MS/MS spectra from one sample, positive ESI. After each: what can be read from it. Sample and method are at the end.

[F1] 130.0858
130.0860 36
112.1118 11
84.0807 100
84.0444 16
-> [M+H]+ of C6H11NO2; best candidate, uncertain: Pipecolic acid, O=C(O)C1CCCCN1. Class: Carboxylic acids and derivatives. (p = 0.69). Eluted at 13 s.
Candidates for C6H11NO2 [M+H]+, with the chance of each: Pipecolic acid, O=C(O)C1CCCCN1 (69%) | something else (31%)
Fragment ions: 84.0444 C4H6NO+ loss of C2H6O | 84.0807 C5H10N+ loss of CH2O2 | 130.0860 C6H12NO2+ precursor

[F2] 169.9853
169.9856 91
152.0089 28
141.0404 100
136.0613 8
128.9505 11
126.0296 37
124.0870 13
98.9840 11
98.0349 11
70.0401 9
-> Reads as inorganic or metal-containing ion. A better scan would help confirm this. (p = 0.78). Eluted at 18 s.

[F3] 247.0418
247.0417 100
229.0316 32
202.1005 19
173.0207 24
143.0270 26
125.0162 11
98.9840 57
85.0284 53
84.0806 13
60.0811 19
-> Mass differences fit H2O to 229.0316. Low-mass fragments fit 85.0284 C4H5O2+. Often a marker: 85.0284 (the acylcarnitine marker); isomers are possible. Eluted at 18 s.

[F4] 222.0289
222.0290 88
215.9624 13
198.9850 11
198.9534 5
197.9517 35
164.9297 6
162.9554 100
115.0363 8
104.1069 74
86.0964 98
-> [M+K]+ of C5H14NO4P; best candidate, uncertain: Phosphocholine, C[N+](C)(C)CCOP(=O)([O-])O. Class: Organic phosphoric acids and derivatives. (p = 0.62). Eluted at 17 s.
Candidates for C5H14NO4P [M+K]+, with the chance of each: Phosphocholine, C[N+](C)(C)CCOP(=O)([O-])O (62%) | something else (38%)
Fragment ions: 86.0964 C5H12N+ | 104.1069 C5H14NO+ | 162.9554 C2H5KO4P+ loss of C3H9N | 222.0290 C5H14KNO4P+ precursor

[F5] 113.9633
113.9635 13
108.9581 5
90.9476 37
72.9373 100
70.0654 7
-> Reads as iron adduct ion (FeC2H4NO+). (p = 0.97). Eluted at 14 s.

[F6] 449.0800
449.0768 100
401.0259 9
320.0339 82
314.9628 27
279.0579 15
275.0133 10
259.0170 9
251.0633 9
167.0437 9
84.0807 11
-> Low-mass fragments fit 84.0807 C5H10N+. Eluted at 19 s.

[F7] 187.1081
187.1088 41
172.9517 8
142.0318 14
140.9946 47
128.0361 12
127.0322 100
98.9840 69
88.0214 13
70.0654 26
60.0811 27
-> Tentative composition C8H15N2O3+. A better scan would help confirm this. Some main peaks are unassigned, so the spectrum may be mixed. Eluted at 19 s.

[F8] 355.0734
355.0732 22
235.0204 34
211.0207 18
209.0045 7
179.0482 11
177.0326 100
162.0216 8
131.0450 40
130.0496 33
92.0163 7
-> [M+H]+ of C10H18N4O6S2; probably Cys-Gly disulfide, NC(CSSCC(N)C(=O)NCC(=O)O)C(=O)NCC(=O)O or a near isomer. (p = 0.74). Eluted at 20 s.
Candidates for C10H18N4O6S2 [M+H]+, with the chance of each: Cys-Gly disulfide, NC(CSSCC(N)C(=O)NCC(=O)O)C(=O)NCC(=O)O (74%) | something else (26%)
Fragment ions: 92.0163 C2H6NOS+ | 130.0496 C5H8NO3+ | 131.0450 C4H7N2O3+ | 162.0216 C5H8NO3S+ | 177.0326 C5H9N2O3S+ | 179.0482 C5H11N2O3S+ | 209.0045 C5H9N2O3S2+ | 211.0207 C5H11N2O3S2+ | 235.0204 C7H11N2O3S2+ | 355.0732 C10H19N4O6S2+ precursor

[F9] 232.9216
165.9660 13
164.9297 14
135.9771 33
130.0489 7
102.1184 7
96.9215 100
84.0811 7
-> Reads as inorganic or metal-containing ion. A better scan would help confirm this. (p = 0.77). Eluted at 14 s.

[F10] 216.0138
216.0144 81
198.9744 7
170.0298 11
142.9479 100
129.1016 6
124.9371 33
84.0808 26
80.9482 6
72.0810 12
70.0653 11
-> Not annotated. Eluted at 15 s.

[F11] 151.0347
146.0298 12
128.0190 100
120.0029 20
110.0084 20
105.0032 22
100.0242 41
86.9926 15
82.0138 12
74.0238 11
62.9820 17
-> Reads as magnesium adduct ion (MgC5H7N2O2+). A better scan would help confirm this. (p = 0.77). Eluted at 14 s.

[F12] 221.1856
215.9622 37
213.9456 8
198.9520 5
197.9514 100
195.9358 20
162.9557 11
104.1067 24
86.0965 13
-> Low-mass fragments fit 104.1067 C5H14NO+, 86.0965 C5H12N+. Often a marker: 104.1067 (choline); isomers are possible. Eluted at 17 s.

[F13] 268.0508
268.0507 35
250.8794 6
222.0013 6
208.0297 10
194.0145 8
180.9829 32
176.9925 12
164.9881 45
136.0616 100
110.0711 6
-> The ion is C9H15KN3O2S+. Another ion of the same compound would help confirm this. Eluted at 17 s.

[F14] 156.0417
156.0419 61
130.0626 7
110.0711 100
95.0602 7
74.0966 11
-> Reads as inorganic or metal-containing ion. A better scan would help confirm this. (p = 0.78). Eluted at 15 s.

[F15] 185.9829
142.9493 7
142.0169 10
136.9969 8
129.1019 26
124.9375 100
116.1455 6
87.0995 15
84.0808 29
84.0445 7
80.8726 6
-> Reads as inorganic or metal-containing ion. A better scan would help confirm this. (p = 0.78). Eluted at 13 s.

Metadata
Species: Mus musculus
Instrument: Q Exactive
Study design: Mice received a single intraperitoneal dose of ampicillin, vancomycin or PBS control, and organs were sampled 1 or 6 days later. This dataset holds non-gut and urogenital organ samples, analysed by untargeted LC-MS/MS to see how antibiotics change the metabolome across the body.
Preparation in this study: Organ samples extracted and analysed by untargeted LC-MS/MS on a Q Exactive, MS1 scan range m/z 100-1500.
Sample: sex: female
Study: ABX 3D Mouse Plates 22-28
Tags: 3DMouse
MassIVE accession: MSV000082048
